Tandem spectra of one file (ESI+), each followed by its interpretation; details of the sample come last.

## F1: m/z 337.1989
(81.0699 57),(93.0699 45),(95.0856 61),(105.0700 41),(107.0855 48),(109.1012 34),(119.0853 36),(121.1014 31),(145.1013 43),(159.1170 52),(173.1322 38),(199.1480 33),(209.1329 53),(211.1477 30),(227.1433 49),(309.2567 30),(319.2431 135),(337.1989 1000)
Small ions: 173.1322 C13H17+, 159.1170 C12H15+, 145.1013 C11H13+, 119.0853 C9H11+, 109.1012 C8H13+, 107.0855 C8H11+, 105.0700 C8H9+, 95.0856 C7H11+, 93.0699 C7H9+, 81.0699 C6H9+. No confident formula. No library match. RT 225 s.

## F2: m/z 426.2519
(55.0545 36),(56.0498 98) (C3H6N+),(57.0702 26),(58.0654 60) (C3H8N+),(67.0543 97) (C5H7+),(69.0699 86) (C5H9+),(81.0699 146) (C6H9+),(83.0855 60) (C6H11+),(95.0856 202) (C7H11+),(97.1013 35),(109.1012 99) (C8H13+),(111.1169 23),(123.1167 49) (C9H15+),(137.1324 21),(138.0219 474) (C3H8NO3S+),(156.0326 1000) (C3H10NO4S+),(390.2310 123) (C19H36NO5S+ (loss of 2 H2O)),(408.2415 86) (C19H38NO6S+ (loss of H2O))
C19H40NO7S+; most likely C19H39NO7S as [M+H]+. No structure assigned. (p = 0.81). RT 230 s.

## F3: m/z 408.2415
(55.0546 16),(56.0498 102) (C3H6N+),(58.0654 80) (C3H8N+),(60.0447 15),(67.0543 30),(69.0700 27),(74.0601 11),(81.0699 54) (C6H9+),(83.0854 24),(95.0856 62) (C7H11+),(109.1012 36),(123.1166 12),(138.0219 543) (C3H8NO3S+),(156.0326 1000) (C3H10NO4S+),(355.2633 66),(372.2208 16),(390.2310 77) (C19H36NO5S+ (loss of H2O)),(408.2423 41) (C19H38NO6S+ precursor)
Ion formula probably C19H38NO6S+. Another ion of the same compound would help confirm this. (p = 0.85). RT 242 s.

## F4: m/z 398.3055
(81.0699 255) (C6H9+),(93.0702 137) (C7H9+),(95.0856 255) (C7H11+),(107.0857 213) (C8H11+),(119.0857 118) (C9H11+),(121.1013 130),(133.1016 130) (C10H13+),(135.1169 197) (C10H15+),(149.1325 139) (C11H17+),(175.1482 132) (C13H19+),(189.1640 121) (C14H21+),(195.1378 174) (C12H19O2+),(201.1634 123) (C15H21+ (loss of C11H19NO2)),(215.1794 176) (C16H23+ (loss of C10H17NO2)),(243.2105 141) (C18H27+ (loss of C8H13NO2)),(321.2584 202) (C24H33+ (loss of C2H7NO2)),(339.2685 331) (C24H35O+ (loss of C2H5NO)),(357.2794 1000) (C24H37O2+ (loss of C2H3N))
Ion formula probably C26H40NO2+. (p = 0.65). RT 258 s.
Possible structures for C26H43NO4 [M+H-2H2O]+ (probability): CC(=O)NC1CC2CC(O)CCC2(C)C2CCC3(C)C(C(C)CCC(=O)O)CCC3C12, p=10% | CC(=O)NC1CCC2(C)C(C1)CC(O)C1C2CCC2(C)C(C(C)CCC(=O)O)CCC12 (in silico), p=7% | none of these, p=83%

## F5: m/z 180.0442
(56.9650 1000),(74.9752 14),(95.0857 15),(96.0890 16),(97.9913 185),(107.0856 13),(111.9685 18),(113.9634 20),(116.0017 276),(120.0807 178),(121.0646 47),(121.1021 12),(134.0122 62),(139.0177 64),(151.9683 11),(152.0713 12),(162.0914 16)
Likely calcium adduct ion: CaC6H10N3O+. (p = 0.77). RT 267 s.

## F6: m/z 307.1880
(67.0544 58) (C5H7+),(69.0699 55) (C5H9+),(79.0541 44) (C6H7+),(81.0698 106) (C6H9+),(93.0699 46) (C7H9+),(95.0857 74) (C7H11+),(107.0854 44) (C8H11+),(109.0648 37) (C7H9O+ (loss of C9H19NaO3)),(109.1013 66) (C8H13+ (loss of C8H15NaO4)),(121.1011 47),(137.0967 36) (C9H13O+ (loss of C7H15NaO3)),(151.0627 92),(151.1120 37) (C10H15O+ (loss of C6H13NaO3)),(166.0868 38),(266.1749 181),(289.1808 38),(289.2167 66),(307.1889 1000) (C16H28NaO4+ precursor)
Ion formula probably C16H28NaO4+. Another ion of the same compound would help confirm this. (p = 0.81). RT 279 s.

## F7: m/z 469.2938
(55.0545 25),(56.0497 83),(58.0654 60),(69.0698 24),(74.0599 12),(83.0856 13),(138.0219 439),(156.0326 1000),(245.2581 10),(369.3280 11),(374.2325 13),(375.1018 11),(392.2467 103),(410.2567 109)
Small ions: 58.0654 C3H8N+, 56.0497 C3H6N+. No confident formula. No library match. RT 280 s.

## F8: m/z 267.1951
(67.0543 418) (C5H7+),(81.0699 713) (C6H9+ (loss of C10H18O3)),(93.0701 349) (C7H9+ (loss of C9H18O3)),(95.0856 536) (C7H11+ (loss of C9H16O3)),(107.0855 310) (C8H11+ (loss of C8H16O3)),(109.1011 368) (C8H13+ (loss of C8H14O3)),(119.0855 383) (C9H11+ (loss of C7H16O3)),(121.1012 278),(133.1010 348) (C10H13+ (loss of C6H14O3)),(151.0631 881),(152.0665 1000),(166.0862 431),(167.0898 695),(189.1635 301) (C14H21+ (loss of C2H6O3)),(235.1333 341),(235.1693 563) (C15H23O2+ (loss of CH4O)),(239.2006 333) (C15H27O2+ (loss of CO)),(249.1853 489) (C16H25O2+ (loss of H2O))
Composition C16H27O3+; not identified further. (p = 0.99). RT 283 s.

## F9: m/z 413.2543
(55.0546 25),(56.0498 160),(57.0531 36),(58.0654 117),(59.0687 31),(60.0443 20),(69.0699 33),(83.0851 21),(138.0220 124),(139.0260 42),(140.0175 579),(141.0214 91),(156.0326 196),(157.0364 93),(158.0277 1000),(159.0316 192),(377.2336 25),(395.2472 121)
Small ions: 58.0654 C3H8N+, 56.0498 C3H6N+. No confident formula. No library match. RT 284 s.

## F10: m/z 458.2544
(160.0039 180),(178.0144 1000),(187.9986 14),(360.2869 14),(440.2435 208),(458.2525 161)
Neutral losses: H2O to 440.2435. Candidate ion formulas, none certain: C21H41NNaO6S+ (100% of fragment height). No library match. RT 319 s.

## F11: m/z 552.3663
(57.0338 13),(60.0811 104) (C3H10N+),(71.0730 28),(86.0965 315) (C5H12N+),(98.9844 15),(104.1072 890) (C5H14NO+),(117.0548 19),(124.9999 172) (C2H6O4P+),(184.0735 1000) (C5H15NO4P+),(258.1104 21),(516.3458 32),(534.3549 14),(552.3663 159) (C27H55NO8P+ precursor)
Probably PC 19:0, C27H54NO8P, as [M+H]+. (p = 0.83). RT 368 s.

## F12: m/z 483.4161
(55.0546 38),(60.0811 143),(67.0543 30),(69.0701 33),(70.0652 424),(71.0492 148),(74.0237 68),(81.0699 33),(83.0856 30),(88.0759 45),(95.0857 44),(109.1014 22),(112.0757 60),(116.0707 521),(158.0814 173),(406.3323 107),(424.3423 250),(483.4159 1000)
Neutral losses: C3H9N to 424.3423. Candidate ion formulas, none certain: C28H55N2O4+ (100% of fragment height). If right, neutral C28H54N2O4, [M+H]+. Under C28H55N2O4+: fragments: 424.3423 C25H46NO4+, 406.3323 C25H44NO3+, 158.0814 C7H12NO3+, 116.0707 C5H10NO2+, 112.0757 C6H10NO+, 109.1014 C8H13+, 95.0857 C7H11+, 88.0759 C4H10NO+, 83.0856 C6H11+, 81.0699 C6H9+, 74.0237 C2H4NO2+, 71.0492 C4H7O+, 70.0652 C4H8N+, 69.0701 C5H9+, 67.0543 C5H7+, 60.0811 C3H10N+, 55.0546 C4H7+. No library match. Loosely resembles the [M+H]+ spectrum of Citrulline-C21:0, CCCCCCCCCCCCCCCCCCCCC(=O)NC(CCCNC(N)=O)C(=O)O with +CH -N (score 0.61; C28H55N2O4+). RT 381 s.

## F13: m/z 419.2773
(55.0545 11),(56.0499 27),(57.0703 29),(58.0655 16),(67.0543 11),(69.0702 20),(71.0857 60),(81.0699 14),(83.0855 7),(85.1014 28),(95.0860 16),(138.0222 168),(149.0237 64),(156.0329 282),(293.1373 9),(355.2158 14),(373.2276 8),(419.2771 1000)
Small ions: 95.0860 C7H11+, 85.1014 C6H13+, 81.0699 C6H9+, 71.0857 C5H11+, 69.0702 C5H9+, 58.0655 C3H8N+, 57.0703 C4H9+, 56.0499 C3H6N+. No confident formula. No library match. RT 393 s.

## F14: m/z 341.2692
(55.0546 293) (C4H7+),(57.0702 330) (C4H9+),(60.0447 307),(67.0544 456) (C5H7+),(69.0700 519) (C5H9+),(81.0699 627) (C6H9+),(83.0856 340) (C6H11+),(93.0701 319) (C7H9+),(95.0857 690) (C7H11+),(97.1014 338) (C7H13+),(107.0857 303) (C8H11+),(109.1012 392) (C8H13+),(121.1012 347),(249.1852 419),(277.1800 441),(281.2451 391),(291.2319 737) (C19H31O2+ (loss of CH6O2)),(309.2427 1000) (C19H33O3+ (loss of CH4O))
C20H37O4+; most likely C20H36O4 as [M+H]+. No structure assigned. Class: Fatty Acyls. (p = 0.76). RT 403 s.

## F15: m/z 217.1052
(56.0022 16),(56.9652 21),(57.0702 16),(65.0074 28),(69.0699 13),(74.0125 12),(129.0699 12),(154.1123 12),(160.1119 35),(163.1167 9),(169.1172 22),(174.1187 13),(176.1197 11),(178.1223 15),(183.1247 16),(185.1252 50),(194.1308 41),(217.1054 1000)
Small ions: 129.0699 C10H9+, 69.0699 C5H9+, 57.0702 C4H9+. No confident formula. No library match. RT 407 s.

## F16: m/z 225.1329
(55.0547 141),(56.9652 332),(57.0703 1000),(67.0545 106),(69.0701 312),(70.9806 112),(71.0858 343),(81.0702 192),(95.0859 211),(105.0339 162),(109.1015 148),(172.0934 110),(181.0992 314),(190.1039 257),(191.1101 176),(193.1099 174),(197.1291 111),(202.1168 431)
Small ions: 109.1015 C8H13+, 95.0859 C7H11+, 81.0702 C6H9+, 71.0858 C5H11+, 69.0701 C5H9+, 67.0545 C5H7+, 57.0703 C4H9+, 55.0547 C4H7+. No confident formula. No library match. RT 408 s.

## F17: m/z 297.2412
(55.0547 64) (C4H7+),(57.0703 139) (C4H9+),(67.0545 71) (C5H7+),(69.0701 144) (C5H9+),(71.0858 66) (C5H11+),(81.0701 153) (C6H9+),(83.0857 105) (C6H11+),(93.0703 52) (C7H9+),(95.0859 130) (C7H11+),(97.1015 66) (C7H13+),(107.0857 75) (C8H11+ (loss of C10H22O3)),(109.1015 82) (C8H13+ (loss of C10H20O3)),(121.1016 88),(123.1169 46) (C9H15+ (loss of C9H18O3)),(135.1172 58) (C10H15+ (loss of C8H18O3)),(149.1334 49) (C11H17+ (loss of C7H16O3)),(279.2325 70) (C18H31O2+ (loss of H2O)),(297.2412 1000) (C18H33O3+ precursor)
Tentatively the lipid FA 18:1;O2 (C18H34O4, [M+H-H2O]+). (p = 0.53). RT 411 s.

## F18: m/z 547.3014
(55.0547 75) (C4H7+),(57.0702 34),(67.0545 47) (C5H7+),(69.0701 159) (C5H9+),(81.0700 72) (C6H9+),(83.0856 77) (C6H11+),(95.0858 73) (C7H11+),(97.1015 53) (C7H13+),(109.1014 43) (C8H13+),(176.9926 481) (C3H7NaO5P+),(195.0032 1000) (C3H9NaO6P+),(269.0398 88),(353.3062 430) (C22H41O3+ (loss of C3H8NaO6P)),(393.2994 53),(455.2541 187),(473.2642 55),(529.2900 92) (C25H47NaO8P+ (loss of H2O)),(547.3004 804) (C25H49NaO9P+ precursor)
Tentatively the lipid LPG 19:1 (C25H49O9P, [M+Na]+). (p = 0.56). RT 414 s.

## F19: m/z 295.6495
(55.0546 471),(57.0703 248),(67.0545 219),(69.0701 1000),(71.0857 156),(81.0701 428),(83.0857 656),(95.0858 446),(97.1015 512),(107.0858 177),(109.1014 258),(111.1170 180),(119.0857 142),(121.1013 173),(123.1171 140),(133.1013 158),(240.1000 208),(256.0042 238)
Small ions: 95.0858 C7H11+, 83.0857 C6H11+, 81.0701 C6H9+, 71.0857 C5H11+, 69.0701 C5H9+, 67.0545 C5H7+, 57.0703 C4H9+, 55.0546 C4H7+. No confident formula. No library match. RT 440 s.

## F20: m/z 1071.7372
(86.0966 167) (C5H12N+),(98.9844 13),(104.1073 26),(125.0000 104) (C2H6O4P+),(184.0737 1000) (C5H15NO4P+),(518.3612 13),(536.3717 68)
Probably LPC 19:1, C27H54NO7P, as [2M+H]+. Another ion of the same compound would help confirm this. (p = 0.87). RT 440 s.

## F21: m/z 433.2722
(55.0536 94) (C4H7+),(67.0535 121) (C5H7+),(69.0691 196) (C5H9+),(81.0691 198) (C6H9+),(83.0847 211) (C6H11+),(93.0702 61) (C7H9+),(95.0858 227) (C7H11+),(97.1015 142) (C7H13+),(98.9845 465) (H4O4P+),(107.0858 64) (C8H11+),(109.1014 148) (C8H13+),(121.1014 118),(123.1171 70) (C9H15+),(135.1171 110) (C10H15+),(149.1331 67) (C11H17+),(155.0109 1000) (C3H8O5P+),(261.2585 65) (C19H33+ (loss of C3H9O6P)),(279.2690 109) (C19H35O+ (loss of C3H7O5P))
Ion formula probably C22H42O6P+. Class: Glycerophospholipids. (p = 0.88). RT 452 s.

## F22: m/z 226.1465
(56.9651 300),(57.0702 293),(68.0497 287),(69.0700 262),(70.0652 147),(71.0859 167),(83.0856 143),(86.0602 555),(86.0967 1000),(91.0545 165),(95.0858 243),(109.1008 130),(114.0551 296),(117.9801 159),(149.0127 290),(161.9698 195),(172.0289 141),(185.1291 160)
No confident formula. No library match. RT 468 s.

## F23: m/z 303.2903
(55.0545 55) (C4H7+),(57.0703 765) (C4H9+),(67.0545 57) (C5H7+),(69.0701 60) (C5H9+),(71.0858 612) (C5H11+),(81.0702 102) (C6H9+),(83.0855 46) (C6H11+),(85.1015 340) (C6H13+),(89.0600 1000),(91.0545 34),(93.0701 53) (C7H9+),(95.0860 105) (C7H11+),(97.1016 46) (C7H13+),(107.0707 587) (C4H11O3+ (loss of C14H28)),(109.1013 43) (C8H13+ (loss of C10H26O3)),(121.1017 71),(130.0863 55),(135.1173 37)
Tentatively 2-(2-tetradecoxyethoxy)ethanol, CCCCCCCCCCCCCCOCCOCCO or a related isomer (C18H38O3, [M+H]+). Class: Organooxygen compounds. (p = 0.55). RT 478 s.
Possible structures for C18H38O3 [M+H]+ (probability): 2-(2-tetradecoxyethoxy)ethanol, CCCCCCCCCCCCCCOCCOCCO, p=55% | none of these, p=45%

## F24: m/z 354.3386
(55.0548 482) (C4H7+),(57.0705 569) (C4H9+),(67.0547 475) (C5H7+),(69.0703 1000) (C5H9+),(71.0859 443) (C5H11+),(81.0703 856) (C6H9+),(83.0859 901) (C6H11+),(90.0555 493) (C3H8NO2+),(93.0705 208) (C7H9+),(95.0861 884) (C7H11+),(97.1018 817) (C7H13+),(109.1017 473) (C8H13+),(111.1173 390) (C8H15+),(121.1018 262),(123.1173 238) (C9H15+),(135.1173 189) (C10H15+),(319.3013 328) (C22H39O+ (loss of H2O + NH3)),(336.2975 253)
Ion formula probably C22H44NO2+. This scan alone may not settle the call. (p = 0.52). RT 483 s.

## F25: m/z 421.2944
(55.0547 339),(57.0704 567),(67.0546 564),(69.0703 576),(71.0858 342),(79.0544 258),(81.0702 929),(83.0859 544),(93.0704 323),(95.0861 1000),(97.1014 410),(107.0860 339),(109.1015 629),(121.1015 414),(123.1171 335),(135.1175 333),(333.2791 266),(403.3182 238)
Small ions: 135.1175 C10H15+, 123.1171 C9H15+, 109.1015 C8H13+, 107.0860 C8H11+, 97.1014 C7H13+, 95.0861 C7H11+, 93.0704 C7H9+, 83.0859 C6H11+, 81.0702 C6H9+, 79.0544 C6H7+, 71.0858 C5H11+, 69.0703 C5H9+, 67.0546 C5H7+, 57.0704 C4H9+, 55.0547 C4H7+. No confident formula. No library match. RT 504 s.

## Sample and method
Source given for the study: community of bacterial strains
Instrument: Q Exactive Plus
Medium: marine broth
Method: Q Exactive Plus, C18, positive mode
Extract: ethyl acetate
Setting: sponge outer cup
Material: bacterial culture ethyl acetate extract
Project: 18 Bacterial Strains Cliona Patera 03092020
